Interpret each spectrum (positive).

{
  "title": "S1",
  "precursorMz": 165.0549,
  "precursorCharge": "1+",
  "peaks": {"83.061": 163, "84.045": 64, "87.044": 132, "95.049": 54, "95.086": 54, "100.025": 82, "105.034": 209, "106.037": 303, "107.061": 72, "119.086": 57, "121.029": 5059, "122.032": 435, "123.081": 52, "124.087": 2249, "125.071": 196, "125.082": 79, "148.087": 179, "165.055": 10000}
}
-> Main product ions: 121.029 C7H5O2+, 105.034 C7H5O+. Ion formula probably C9H9O3+. tR 200 s.

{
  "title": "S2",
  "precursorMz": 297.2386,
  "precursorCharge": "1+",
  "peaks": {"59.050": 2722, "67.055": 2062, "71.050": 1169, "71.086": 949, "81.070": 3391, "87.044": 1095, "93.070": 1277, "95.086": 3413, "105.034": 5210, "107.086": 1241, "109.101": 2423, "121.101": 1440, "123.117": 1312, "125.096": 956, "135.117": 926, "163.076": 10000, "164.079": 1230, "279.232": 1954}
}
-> Low-mass fragments fit 95.086 C7H11+, 81.070 C6H9+, 59.050 C3H7O+. No confident formula. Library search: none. tR 198 s.

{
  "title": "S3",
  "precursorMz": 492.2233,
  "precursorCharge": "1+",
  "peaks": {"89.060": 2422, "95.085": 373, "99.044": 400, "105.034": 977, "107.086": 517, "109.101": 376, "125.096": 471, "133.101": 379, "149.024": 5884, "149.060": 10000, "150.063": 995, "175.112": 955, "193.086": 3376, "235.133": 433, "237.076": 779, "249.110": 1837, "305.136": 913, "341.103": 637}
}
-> Assigned ions: 149.060 C9H9O2+, 149.024 C8H5O3+. Likely formula C25H30O9 ([M+NH4]+, ion C25H34NO9+). tR 197 s.

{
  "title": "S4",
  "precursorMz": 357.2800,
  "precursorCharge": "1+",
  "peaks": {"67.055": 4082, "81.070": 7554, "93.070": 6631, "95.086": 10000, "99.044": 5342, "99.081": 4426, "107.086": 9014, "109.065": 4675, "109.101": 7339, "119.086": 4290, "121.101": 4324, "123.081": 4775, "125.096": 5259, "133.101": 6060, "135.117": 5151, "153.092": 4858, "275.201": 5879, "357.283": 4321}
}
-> Ion formula probably C24H37O2+. tR 199 s.

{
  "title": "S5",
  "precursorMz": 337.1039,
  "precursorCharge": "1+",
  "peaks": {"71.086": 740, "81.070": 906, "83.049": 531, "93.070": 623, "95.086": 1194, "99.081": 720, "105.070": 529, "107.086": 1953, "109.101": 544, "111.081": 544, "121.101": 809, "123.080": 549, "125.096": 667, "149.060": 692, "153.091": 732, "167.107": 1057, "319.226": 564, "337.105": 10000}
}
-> Fragment formulas: 167.107 C10H15O2+, 107.086 C8H11+, 95.086 C7H11+. Ion formula probably C18H18NaO5+. tR 199 s.

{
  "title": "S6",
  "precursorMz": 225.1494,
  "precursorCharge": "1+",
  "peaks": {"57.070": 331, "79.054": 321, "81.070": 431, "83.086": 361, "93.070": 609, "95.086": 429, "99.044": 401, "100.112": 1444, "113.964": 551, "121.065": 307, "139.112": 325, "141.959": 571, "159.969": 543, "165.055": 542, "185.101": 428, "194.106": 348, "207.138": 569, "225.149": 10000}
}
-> Losses from the precursor: H2O to 207.138. Ion formula probably C13H21O3+. tR 197 s.

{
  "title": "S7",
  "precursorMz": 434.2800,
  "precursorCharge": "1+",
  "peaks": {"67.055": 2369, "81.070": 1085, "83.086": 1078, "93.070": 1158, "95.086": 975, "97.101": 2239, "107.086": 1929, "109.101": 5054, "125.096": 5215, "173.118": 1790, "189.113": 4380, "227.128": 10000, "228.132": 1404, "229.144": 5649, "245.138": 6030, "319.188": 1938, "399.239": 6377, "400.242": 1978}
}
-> Low-mass fragments fit 109.101 C8H13+, 97.101 C7H13+, 67.055 C5H7+. No confident formula. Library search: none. tR 197 s.

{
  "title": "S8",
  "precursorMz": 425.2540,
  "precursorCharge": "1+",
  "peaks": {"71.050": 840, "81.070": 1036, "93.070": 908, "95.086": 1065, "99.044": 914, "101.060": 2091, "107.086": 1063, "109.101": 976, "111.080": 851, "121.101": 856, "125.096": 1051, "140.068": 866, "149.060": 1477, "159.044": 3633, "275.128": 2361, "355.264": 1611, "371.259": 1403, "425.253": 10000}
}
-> Ion formula probably C21H38NaO7+. This scan alone may not settle the call. tR 196 s.

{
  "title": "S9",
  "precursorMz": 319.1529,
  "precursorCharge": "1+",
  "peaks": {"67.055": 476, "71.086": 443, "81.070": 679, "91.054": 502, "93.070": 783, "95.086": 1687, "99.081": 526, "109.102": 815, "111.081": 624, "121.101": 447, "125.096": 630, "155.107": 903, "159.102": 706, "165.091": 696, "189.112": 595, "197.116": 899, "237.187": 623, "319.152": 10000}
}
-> Low-mass fragments fit 109.102 C8H13+, 95.086 C7H11+, 93.070 C7H9+. No confident formula. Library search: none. tR 198 s.

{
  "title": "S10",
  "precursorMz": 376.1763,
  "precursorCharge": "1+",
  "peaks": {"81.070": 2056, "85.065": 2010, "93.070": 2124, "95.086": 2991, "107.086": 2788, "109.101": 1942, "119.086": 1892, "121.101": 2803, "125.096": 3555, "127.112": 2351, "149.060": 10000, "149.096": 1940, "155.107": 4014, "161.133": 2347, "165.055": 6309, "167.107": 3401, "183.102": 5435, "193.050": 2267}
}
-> Ion formula probably C20H26NO6+. This scan alone may not settle the call. tR 200 s.

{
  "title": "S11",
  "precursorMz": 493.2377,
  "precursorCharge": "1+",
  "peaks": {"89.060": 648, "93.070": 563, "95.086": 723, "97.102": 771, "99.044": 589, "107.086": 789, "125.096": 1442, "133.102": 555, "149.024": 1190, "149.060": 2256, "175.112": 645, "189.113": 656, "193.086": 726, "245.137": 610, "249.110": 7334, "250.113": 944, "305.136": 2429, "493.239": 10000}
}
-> Ion formula probably C24H38NaO9+. This scan alone may not settle the call. tR 199 s.

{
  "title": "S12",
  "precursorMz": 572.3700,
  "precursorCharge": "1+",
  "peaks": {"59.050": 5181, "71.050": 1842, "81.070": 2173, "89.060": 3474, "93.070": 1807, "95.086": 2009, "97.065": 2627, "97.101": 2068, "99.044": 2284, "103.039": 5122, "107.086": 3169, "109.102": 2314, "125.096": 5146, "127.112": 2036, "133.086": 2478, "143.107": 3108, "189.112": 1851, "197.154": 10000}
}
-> Low-mass fragments fit 103.039 C4H7O3+, 89.060 C4H9O2+, 59.050 C3H7O+. Tentative formulas, best first: C30H55NO7P+ (100% of fragment height); C28H56NNaO7P+ (100% of fragment height). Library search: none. tR 196 s.

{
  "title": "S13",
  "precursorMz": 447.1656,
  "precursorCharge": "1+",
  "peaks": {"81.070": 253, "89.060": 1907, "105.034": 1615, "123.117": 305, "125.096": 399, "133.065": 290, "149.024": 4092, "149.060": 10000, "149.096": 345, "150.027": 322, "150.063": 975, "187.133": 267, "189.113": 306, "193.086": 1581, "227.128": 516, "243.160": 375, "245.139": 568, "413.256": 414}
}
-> Ion formula probably C23H27O9+. tR 198 s.

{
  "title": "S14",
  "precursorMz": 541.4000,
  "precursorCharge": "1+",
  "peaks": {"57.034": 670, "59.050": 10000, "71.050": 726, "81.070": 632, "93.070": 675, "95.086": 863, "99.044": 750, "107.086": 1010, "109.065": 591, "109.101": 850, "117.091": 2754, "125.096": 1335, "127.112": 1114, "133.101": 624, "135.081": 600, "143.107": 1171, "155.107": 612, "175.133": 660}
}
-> Low-mass fragments fit 107.086 C8H11+, 95.086 C7H11+, 59.050 C3H7O+. Tentative formulas, best first: C33H53N2O4+ (100% of fragment height); C31H58O5P+ (100% of fragment height). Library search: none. tR 199 s.

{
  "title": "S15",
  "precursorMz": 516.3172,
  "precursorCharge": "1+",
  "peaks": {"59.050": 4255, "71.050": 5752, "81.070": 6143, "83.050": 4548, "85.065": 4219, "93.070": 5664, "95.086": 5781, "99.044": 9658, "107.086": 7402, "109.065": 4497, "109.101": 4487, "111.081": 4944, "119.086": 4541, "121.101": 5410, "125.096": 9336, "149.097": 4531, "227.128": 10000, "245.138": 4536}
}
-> Ion formula probably C26H46NO9+. tR 199 s.
Candidates for C26H42O9 [M+NH4]+, with the chance of each: Pseudomonic acid D, CC(=CC(=O)OCCCCC=CCCC(=O)O)CC1OCC(CC2OC2C(C)C(C)O)C(O)C1O 43%; other 57%

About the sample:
Species: Homo sapiens
Instrument: Q Exactive
Method: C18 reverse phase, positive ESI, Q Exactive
Time: day 7
Extract: ethanol-water (9:1)
Material: feces
